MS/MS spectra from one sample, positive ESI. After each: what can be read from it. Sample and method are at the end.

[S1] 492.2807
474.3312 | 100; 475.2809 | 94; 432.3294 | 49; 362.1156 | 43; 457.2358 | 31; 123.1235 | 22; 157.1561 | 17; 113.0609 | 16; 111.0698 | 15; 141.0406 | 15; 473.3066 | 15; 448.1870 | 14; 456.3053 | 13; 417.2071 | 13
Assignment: The ion is C23H42NO10+. This scan alone may not settle the call. Retention time: 145 s.

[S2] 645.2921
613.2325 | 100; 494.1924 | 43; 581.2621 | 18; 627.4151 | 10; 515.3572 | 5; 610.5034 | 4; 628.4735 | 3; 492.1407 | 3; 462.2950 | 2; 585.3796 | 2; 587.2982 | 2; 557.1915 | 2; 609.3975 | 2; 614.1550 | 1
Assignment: The ion is C35H41N4O8+. This scan alone may not settle the call. Retention time: 145 s.

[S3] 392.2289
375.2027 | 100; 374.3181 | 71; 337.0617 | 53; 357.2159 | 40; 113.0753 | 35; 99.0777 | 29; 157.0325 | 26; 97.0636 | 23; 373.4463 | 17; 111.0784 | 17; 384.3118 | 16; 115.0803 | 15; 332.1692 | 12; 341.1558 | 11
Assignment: Best ion formula, uncertain: C19H30N5O4+. Retention time: 146 s.

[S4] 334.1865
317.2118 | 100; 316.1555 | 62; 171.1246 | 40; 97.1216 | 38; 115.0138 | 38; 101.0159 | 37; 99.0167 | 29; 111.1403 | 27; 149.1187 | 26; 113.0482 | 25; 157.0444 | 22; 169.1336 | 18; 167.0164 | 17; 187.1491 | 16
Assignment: The ion is C15H28NO7+. This scan alone may not settle the call. Retention time: 151 s.

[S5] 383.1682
123.0417 | 100 [C5H8NaO2+]; 137.0575 | 63 [C6H10NaO2+]; 295.1521 | 51 [C14H24NaO5+ loss of C3H4O3]; 121.0625 | 49 [C6H10NaO+]; 253.1042 | 39 [C11H18NaO5+]; 181.0839 | 35 [C8H14NaO3+]; 301.1759 | 31; 301.0227 | 30; 237.1107 | 30 [C11H18NaO4+]; 251.1257 | 26 [C12H20NaO4+]; 164.0810 | 22; 195.0997 | 21 [C9H16NaO3+]; 193.0840 | 20 [C9H14NaO3+]; 179.0682 | 20 [C8H12NaO3+]
Assignment: Ion C17H28NaO8+, likely [M+Na]+ of C17H28O8; structure open. Retention time: 154 s.

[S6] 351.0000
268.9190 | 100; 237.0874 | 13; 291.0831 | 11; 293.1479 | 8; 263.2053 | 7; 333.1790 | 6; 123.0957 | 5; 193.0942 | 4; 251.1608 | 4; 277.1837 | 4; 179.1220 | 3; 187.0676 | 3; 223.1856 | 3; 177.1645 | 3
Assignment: Likely salt cluster ion: C8H12O8Na5+. This scan alone may not settle the call. Retention time: 159 s.

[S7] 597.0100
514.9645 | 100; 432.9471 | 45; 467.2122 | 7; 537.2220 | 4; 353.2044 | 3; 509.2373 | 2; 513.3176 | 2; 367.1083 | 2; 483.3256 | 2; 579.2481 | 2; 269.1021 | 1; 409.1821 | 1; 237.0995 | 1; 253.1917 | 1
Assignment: Reads as inorganic or metal-containing ion. Retention time: 161 s.

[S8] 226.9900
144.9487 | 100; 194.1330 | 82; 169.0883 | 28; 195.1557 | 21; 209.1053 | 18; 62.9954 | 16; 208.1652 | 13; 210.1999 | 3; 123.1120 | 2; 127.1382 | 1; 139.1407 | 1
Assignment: Reads as inorganic or metal-containing ion. This scan alone may not settle the call. Retention time: 162 s.

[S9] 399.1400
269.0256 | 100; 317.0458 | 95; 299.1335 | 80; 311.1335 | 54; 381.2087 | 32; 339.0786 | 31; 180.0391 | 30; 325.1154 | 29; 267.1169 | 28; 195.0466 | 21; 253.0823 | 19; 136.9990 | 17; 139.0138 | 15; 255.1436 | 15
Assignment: Mass differences fit C6H10O4 to 253.0823. Low-mass fragments fit 139.0138 C5H3N2O3+. Retention time: 163 s.

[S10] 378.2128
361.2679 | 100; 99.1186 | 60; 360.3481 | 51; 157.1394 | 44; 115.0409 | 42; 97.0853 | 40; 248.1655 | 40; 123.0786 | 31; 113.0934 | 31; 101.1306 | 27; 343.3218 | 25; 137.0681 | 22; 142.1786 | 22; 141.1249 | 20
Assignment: Unknown. Retention time: 174 s.

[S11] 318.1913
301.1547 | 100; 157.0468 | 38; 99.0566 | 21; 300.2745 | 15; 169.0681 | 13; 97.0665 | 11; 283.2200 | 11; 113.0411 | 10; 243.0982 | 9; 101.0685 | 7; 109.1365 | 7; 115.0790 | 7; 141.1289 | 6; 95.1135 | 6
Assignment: The ion is C15H28NO6+. This scan alone may not settle the call. Retention time: 175 s.

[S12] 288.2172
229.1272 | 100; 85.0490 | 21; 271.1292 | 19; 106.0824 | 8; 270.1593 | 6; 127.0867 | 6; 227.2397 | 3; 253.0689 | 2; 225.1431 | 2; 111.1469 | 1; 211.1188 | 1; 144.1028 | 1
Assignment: The ion is C15H30NO4+. This scan alone may not settle the call. Retention time: 176 s.

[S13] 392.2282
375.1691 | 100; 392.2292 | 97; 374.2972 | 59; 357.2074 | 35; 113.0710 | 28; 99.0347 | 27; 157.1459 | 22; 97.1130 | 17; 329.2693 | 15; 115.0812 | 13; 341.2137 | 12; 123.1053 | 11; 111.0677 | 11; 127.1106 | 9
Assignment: Low-mass fragments fit 113.0710 C5H9N2O+. Retention time: 179 s.

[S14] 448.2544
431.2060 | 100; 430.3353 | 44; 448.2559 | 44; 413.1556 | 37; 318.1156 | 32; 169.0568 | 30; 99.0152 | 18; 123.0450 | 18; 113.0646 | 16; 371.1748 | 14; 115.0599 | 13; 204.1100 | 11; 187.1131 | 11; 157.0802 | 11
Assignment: Low-mass fragments fit 123.0450 C7H7O2+. Retention time: 179 s.

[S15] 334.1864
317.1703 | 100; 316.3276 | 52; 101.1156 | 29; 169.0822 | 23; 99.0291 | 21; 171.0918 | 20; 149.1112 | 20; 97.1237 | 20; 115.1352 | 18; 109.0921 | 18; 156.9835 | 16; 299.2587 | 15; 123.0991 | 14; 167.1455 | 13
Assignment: The ion is C15H28NO7+. This scan alone may not settle the call. Retention time: 181 s.

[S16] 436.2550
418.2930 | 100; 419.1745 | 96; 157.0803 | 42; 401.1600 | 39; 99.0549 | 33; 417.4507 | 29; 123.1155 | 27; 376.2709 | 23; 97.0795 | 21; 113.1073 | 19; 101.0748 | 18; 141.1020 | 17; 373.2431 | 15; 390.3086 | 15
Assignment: Best ion formula, uncertain: C20H38NO9+. This scan alone may not settle the call. Retention time: 192 s.

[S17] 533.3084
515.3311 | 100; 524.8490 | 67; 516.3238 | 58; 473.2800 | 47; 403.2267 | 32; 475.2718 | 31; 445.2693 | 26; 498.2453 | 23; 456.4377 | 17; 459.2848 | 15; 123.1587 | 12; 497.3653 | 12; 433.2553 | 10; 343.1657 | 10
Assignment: Best ion formula, uncertain: C28H46NaO8+. This scan alone may not settle the call. Retention time: 199 s.

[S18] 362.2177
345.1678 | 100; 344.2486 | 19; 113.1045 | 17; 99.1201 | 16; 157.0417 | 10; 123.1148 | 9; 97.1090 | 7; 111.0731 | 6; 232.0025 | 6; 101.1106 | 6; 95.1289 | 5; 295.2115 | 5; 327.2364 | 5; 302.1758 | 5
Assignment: The ion is C17H32NO7+. This scan alone may not settle the call. Some main peaks are unassigned, so the spectrum may be mixed. Retention time: 201 s.

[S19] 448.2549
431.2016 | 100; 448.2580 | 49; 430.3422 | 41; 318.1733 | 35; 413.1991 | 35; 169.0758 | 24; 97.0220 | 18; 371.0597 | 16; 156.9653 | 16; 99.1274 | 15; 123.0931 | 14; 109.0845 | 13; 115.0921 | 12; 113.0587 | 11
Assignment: Best ion formula, uncertain: C21H38NO9+. This scan alone may not settle the call. Some main peaks are unassigned, so the spectrum may be mixed. Retention time: 202 s.

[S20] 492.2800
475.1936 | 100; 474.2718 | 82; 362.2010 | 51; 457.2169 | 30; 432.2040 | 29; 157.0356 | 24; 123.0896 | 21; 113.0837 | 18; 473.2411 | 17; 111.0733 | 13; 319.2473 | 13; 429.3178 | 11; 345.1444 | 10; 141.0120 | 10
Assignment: The ion is C23H42NO10+. This scan alone may not settle the call. Retention time: 202 s.

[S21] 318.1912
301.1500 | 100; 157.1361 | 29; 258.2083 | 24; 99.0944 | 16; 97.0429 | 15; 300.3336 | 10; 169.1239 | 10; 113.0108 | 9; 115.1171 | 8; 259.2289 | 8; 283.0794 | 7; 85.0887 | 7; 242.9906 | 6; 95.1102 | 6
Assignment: The ion is C15H28NO6+. This scan alone may not settle the call. Retention time: 205 s.

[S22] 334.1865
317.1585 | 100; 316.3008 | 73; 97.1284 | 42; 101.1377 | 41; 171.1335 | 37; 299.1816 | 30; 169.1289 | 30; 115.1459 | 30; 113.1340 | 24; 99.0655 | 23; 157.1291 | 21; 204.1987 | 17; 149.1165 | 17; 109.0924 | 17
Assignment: The ion is C15H28NO7+. This scan alone may not settle the call. Retention time: 222 s.

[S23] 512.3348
184.0735 | 100 [C5H15NO4P+]; 104.1069 | 40 [C5H14NO+]; 512.3347 | 36 [C24H51NO8P+ precursor]; 494.3248 | 12 [C24H49NO7P+ loss of H2O]; 258.1104 | 2; 311.2583 | 2
Assignment: A weak lead: LPC 16:0;O, C24H50NO8P, [M+H]+. Retention time: 222 s.

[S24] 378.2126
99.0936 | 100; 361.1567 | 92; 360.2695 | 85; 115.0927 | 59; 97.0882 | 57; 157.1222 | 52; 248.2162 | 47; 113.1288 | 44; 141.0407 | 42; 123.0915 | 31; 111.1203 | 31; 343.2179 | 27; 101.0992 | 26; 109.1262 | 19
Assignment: Low-mass fragments fit 123.0915 C7H11N2+. Retention time: 224 s.

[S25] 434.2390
417.2368 | 100 [C20H35NO8+•]; 416.3793 | 36; 399.1750 | 30; 99.0318 | 25; 157.0740 | 14; 123.1309 | 13; 113.0978 | 12; 415.4040 | 10; 371.1992 | 10; 97.0647 | 9 [C6H9O+]; 374.3099 | 9; 383.2844 | 8; 304.2572 | 8; 115.0605 | 8
Assignment: Best ion formula, uncertain: C20H36NO9+. This scan alone may not settle the call. Retention time: 226 s.

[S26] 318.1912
301.1661 | 100 [C15H25O6+ loss of NH3]; 157.0472 | 32; 99.0749 | 16; 97.0555 | 14; 169.0586 | 11; 283.1006 | 9; 300.2784 | 9; 101.0816 | 7; 242.9735 | 7; 113.0674 | 7; 115.0401 | 6; 109.1132 | 5; 125.0825 | 5; 111.0300 | 5
Assignment: Best ion formula, uncertain: C15H28NO6+. This scan alone may not settle the call. Retention time: 236 s.

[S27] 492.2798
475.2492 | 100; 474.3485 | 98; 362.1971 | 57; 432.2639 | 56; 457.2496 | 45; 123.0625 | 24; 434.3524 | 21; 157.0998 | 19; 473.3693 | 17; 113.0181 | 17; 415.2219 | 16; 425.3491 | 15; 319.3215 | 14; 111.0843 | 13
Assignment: The ion is C23H42NO10+. This scan alone may not settle the call. Retention time: 236 s.

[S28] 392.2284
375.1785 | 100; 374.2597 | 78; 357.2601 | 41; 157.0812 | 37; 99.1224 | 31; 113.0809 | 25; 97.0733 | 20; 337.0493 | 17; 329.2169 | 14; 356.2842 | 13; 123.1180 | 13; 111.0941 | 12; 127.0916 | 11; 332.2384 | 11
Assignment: Best ion formula, uncertain: C18H34NO8+. This scan alone may not settle the call. Retention time: 239 s.

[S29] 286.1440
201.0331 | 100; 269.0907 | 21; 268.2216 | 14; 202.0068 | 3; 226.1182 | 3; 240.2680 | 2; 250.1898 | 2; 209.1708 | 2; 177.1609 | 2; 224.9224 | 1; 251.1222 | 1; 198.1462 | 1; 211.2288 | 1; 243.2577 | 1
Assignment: Best ion formula, uncertain: C17H20NO3+. This scan alone may not settle the call. Retention time: 245 s.

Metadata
Instrument: LTQ Velos ETD
This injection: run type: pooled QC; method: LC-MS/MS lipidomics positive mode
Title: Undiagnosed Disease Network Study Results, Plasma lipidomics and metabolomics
